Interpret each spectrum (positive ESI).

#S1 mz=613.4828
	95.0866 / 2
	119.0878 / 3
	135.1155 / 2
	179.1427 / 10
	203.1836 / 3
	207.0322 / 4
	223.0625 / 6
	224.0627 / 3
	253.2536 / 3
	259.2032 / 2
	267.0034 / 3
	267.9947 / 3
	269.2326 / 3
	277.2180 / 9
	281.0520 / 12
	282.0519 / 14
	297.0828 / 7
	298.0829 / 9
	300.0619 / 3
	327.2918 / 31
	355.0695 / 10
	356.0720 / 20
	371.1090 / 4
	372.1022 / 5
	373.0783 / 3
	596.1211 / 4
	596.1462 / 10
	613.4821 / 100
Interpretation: By mass alone: 95.0866 C7H11+. Retention time: 5.5 min.

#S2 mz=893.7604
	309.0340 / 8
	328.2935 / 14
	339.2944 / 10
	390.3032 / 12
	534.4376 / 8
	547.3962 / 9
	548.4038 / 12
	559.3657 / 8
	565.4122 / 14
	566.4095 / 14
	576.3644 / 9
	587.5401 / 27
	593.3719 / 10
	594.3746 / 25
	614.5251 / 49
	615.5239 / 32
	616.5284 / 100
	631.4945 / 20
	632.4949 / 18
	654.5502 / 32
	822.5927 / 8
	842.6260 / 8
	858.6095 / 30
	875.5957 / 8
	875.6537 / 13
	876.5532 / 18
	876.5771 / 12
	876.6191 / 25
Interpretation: Tentative composition C58H101O6+. Retention time: 5.5 min.

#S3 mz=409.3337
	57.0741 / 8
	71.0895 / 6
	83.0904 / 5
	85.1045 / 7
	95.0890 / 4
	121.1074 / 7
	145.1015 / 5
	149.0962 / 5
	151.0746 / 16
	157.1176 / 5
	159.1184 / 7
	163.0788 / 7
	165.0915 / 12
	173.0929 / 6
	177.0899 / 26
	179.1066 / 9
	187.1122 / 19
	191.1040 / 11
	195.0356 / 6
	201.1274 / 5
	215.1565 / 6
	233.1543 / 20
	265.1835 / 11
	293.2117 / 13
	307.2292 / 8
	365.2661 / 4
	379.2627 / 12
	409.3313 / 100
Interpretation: By mass alone: 145.1015 C11H13+. Retention time: 5.5 min.

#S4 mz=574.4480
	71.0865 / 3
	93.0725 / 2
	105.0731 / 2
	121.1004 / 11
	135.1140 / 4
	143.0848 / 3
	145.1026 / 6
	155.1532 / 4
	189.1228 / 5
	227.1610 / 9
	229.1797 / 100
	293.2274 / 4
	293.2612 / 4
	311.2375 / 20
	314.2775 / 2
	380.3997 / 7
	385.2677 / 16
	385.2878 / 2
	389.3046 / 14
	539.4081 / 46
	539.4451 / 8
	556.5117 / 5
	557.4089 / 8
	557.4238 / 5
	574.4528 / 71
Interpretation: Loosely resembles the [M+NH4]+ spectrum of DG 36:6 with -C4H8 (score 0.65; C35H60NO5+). Retention time: 5.5 min.

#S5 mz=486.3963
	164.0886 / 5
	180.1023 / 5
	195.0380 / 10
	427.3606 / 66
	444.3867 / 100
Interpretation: Precursor loses C2H2O to 444.3867. Candidate ion formulas, none certain: C31H52NO3+ 0.18; C28H56NO3S+ 0.14. Retention time: 5.6 min.

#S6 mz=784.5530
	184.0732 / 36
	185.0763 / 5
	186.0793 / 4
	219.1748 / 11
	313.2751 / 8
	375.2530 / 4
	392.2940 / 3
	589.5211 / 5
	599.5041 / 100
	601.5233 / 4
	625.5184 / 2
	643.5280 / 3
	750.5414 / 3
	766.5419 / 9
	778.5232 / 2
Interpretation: Tentative composition C43H79NO9P+. Retention time: 5.6 min.
Peak formulas, by exact mass: 766.5419: C43H77NO8P+ loss of H2O | 599.5041: C39H67O4+ | 589.5211: C38H69O4+ | 313.2751: C19H37O3+ | 219.1748: C15H23O+ | 184.0732: C5H15NO4P+

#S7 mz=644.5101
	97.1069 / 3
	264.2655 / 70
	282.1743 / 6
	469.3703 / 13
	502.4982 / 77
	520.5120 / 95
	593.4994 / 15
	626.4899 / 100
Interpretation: Tentative composition C36H70NO8+. Retention time: 5.8 min.

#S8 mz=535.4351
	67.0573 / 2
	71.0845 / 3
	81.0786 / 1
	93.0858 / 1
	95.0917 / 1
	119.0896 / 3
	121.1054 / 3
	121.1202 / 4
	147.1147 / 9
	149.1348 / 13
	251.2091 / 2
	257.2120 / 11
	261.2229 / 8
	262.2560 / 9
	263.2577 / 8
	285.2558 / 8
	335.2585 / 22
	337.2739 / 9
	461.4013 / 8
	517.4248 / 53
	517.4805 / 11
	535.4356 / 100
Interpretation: Tentative composition C33H59O5+. Retention time: 6.0 min.
Peak formulas, by exact mass: 535.4356: C33H59O5+ (precursor) | 517.4248: C33H57O4+ loss of H2O | 461.4013: C30H53O3+ loss of C3H6O2 | 337.2739: C21H37O3+ | 335.2585: C21H35O3+ | 261.2229: C18H29O+ | 257.2120: C15H29O3+ | 71.0845: C5H11+

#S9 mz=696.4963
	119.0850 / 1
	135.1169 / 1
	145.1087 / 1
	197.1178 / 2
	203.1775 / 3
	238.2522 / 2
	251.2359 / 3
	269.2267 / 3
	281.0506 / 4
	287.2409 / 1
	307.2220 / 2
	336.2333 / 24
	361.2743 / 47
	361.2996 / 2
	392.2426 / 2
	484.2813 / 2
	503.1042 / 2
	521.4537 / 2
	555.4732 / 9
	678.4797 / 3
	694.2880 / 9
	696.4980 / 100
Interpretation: Tentatively the lipid PE O-34:5 (C39H70NO7P, [M+H]+). Retention time: 6.0 min.
Peak formulas, by exact mass: 696.4980: C39H71NO7P+ (precursor) | 361.2743: C23H37O3+ | 336.2333: C23H30NO+ | 269.2267: C20H29+ | 251.2359: C17H31O+ | 238.2522: C16H32N+

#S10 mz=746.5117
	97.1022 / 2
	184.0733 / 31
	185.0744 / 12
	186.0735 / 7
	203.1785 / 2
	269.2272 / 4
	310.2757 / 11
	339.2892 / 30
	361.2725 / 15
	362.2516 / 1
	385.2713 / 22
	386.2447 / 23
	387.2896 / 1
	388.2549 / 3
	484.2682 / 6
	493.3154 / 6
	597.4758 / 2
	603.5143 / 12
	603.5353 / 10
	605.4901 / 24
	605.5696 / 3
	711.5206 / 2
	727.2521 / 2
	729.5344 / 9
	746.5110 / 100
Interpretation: Tentative composition C43H73NO7P+. Likely class: Glycerophospholipids. Retention time: 6.0 min.
Peak formulas, by exact mass: 746.5110: C43H73NO7P+ (precursor) | 603.5353: C39H71O4+ | 603.5143: C42H67O2+ | 387.2896: C25H39O3+ | 386.2447: C20H37NO4P+ | 385.2713: C18H42O6P+ | 361.2725: C23H37O3+ | 339.2892: C21H39O3+ | 310.2757: C19H36NO2+ | 269.2272: C20H29+ | 203.1785: C15H23+ | 184.0733: C5H15NO4P+ | 97.1022: C7H13+

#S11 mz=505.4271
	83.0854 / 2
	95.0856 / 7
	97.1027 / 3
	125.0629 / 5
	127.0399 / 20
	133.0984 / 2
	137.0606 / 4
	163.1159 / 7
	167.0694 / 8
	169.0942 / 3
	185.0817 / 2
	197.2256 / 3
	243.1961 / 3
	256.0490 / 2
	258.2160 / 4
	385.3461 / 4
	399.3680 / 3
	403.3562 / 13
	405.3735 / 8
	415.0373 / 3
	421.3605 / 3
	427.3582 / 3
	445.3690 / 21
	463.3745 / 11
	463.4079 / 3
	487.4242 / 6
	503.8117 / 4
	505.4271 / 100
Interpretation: By mass alone: 127.0399 C6H7O3+, 95.0856 C7H11+, 83.0854 C6H11+. Retention time: 6.0 min.

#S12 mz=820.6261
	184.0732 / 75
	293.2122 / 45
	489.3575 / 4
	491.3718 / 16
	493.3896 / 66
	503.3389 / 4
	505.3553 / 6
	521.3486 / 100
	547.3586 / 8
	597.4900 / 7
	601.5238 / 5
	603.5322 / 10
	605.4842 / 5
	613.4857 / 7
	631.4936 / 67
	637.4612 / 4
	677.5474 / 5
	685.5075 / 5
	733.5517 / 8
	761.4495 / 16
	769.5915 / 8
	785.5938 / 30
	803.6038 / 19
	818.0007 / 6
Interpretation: Precursor loses NH3 to 803.6038, H2O + NH3 to 785.5938. Retention time: 6.1 min.

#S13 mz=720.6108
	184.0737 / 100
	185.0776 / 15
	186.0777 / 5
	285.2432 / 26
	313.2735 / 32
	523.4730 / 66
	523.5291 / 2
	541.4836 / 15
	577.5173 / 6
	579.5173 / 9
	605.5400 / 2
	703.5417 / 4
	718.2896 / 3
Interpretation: Tentatively the lipid SM 35:0;O2 (C40H83N2O6P, [M+H]+). The selected precursor is its M+1 isotope peak. Retention time: 6.4 min.

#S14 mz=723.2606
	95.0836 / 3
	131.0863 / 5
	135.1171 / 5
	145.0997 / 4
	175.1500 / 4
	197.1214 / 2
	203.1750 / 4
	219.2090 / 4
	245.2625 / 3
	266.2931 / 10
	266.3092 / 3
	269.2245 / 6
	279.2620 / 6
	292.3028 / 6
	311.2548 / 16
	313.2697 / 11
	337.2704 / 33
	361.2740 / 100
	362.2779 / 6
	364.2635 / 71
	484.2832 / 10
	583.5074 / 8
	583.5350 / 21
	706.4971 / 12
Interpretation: By mass alone: 135.1171 C10H15+, 131.0863 C10H11+. Retention time: 6.7 min.

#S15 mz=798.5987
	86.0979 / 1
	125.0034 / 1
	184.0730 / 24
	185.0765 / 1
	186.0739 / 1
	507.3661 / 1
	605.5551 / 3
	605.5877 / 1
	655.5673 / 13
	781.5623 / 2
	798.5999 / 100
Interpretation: Tentative composition C45H85NO8P+. Retention time: 6.8 min.
Peak formulas, by exact mass: 798.5999: C45H85NO8P+ (precursor) | 655.5673: C43H75O4+ | 184.0730: C5H15NO4P+

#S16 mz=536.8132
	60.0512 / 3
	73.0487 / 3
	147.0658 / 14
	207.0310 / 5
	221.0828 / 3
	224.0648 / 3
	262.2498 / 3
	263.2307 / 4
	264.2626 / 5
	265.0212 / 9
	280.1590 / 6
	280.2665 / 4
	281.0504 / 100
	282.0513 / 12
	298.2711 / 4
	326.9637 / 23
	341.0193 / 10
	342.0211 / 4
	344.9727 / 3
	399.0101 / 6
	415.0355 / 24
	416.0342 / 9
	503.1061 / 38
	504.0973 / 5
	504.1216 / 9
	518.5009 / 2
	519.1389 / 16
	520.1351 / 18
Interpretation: Likely siloxane background ion. Retention time: 6.8 min.

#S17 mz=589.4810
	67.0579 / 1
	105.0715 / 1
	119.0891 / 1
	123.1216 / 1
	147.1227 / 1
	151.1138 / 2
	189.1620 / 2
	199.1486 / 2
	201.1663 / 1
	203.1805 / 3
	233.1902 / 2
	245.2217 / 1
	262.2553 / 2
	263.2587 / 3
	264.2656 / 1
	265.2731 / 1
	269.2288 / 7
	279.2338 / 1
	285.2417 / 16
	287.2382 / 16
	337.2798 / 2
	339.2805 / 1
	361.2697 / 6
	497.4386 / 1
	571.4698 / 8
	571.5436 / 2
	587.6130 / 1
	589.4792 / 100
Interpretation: Tentative composition C37H65O5+. Retention time: 7.0 min.
Peak formulas, by exact mass: 589.4792: C37H65O5+ (precursor) | 571.4698: C37H63O4+ loss of H2O | 497.4386: C34H57O2+ loss of C3H8O3 | 287.2382: C20H31O+ | 285.2417: C17H33O3+ | 279.2338: C18H31O2+ | 233.1902: C16H25O+ | 203.1805: C15H23+ | 199.1486: C15H19+

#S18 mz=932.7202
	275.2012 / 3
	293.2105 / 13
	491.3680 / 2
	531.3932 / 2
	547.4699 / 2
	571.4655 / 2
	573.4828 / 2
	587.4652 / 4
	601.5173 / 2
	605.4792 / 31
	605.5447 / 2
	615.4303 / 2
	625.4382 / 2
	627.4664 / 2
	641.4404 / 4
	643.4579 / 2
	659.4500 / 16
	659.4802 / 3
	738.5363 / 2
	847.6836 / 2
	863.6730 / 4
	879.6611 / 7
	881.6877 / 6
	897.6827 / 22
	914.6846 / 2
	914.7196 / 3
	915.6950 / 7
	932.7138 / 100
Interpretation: Precursor loses NH3 to 915.6950, H2O + NH3 to 897.6827. Retention time: 7.0 min.

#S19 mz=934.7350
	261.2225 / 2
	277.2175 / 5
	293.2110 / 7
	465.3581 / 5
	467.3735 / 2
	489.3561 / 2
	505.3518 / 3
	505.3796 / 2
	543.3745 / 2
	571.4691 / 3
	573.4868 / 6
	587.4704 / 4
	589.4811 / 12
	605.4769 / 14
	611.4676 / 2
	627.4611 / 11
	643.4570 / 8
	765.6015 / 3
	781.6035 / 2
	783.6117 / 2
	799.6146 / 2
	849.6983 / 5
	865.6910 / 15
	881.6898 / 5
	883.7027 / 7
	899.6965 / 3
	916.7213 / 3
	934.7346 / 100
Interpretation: Precursor loses H2O to 916.7213, H2O + NH3 to 899.6965. Retention time: 7.2 min.

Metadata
Source: Rattus norvegicus
Material: mammary gland fat pad
Method: QTOF positive mode
Project: Metabolomics Workbench ST000661 - GNPS - CHOICE clinical weight loss study
